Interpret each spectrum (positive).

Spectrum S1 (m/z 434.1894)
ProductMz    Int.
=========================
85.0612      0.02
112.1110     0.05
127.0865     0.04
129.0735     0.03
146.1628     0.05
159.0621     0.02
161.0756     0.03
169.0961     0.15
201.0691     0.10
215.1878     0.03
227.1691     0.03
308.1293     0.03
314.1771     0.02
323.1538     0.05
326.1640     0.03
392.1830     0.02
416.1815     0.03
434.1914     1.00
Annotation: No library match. Ranked ion formulas (unconfirmed): C22H29FN3O3S+ (score 0.11, explains 75%). Fragments with one fitting formula: 127.0865 C6H11N2O+, 112.1110 C7H14N+. It comes off at 1.5 min.

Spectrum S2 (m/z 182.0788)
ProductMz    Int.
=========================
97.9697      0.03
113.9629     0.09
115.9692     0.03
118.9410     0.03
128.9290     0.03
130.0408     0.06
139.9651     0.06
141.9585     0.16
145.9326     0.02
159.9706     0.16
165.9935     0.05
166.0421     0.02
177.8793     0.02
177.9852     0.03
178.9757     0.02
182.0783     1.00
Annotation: Reads as inorganic or metal-containing ion. Estimated probability 0.80. It comes off at 1.5 min.

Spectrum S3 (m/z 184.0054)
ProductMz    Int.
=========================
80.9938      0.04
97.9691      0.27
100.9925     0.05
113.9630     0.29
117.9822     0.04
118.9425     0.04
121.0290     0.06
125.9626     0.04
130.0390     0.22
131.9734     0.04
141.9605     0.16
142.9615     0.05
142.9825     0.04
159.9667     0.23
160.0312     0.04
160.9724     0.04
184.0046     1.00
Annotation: Reads as inorganic or metal-containing ion. Estimated probability 0.80. It comes off at 1.6 min.

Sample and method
Sample origin: Homo sapiens
MS platform: maXis
Study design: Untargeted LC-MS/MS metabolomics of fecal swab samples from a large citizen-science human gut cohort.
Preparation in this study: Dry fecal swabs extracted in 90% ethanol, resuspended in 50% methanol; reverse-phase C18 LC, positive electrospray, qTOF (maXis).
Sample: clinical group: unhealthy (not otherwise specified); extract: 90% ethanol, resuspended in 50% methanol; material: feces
Title: AmericanGut3K dataset
Tags: Fecal
Accession: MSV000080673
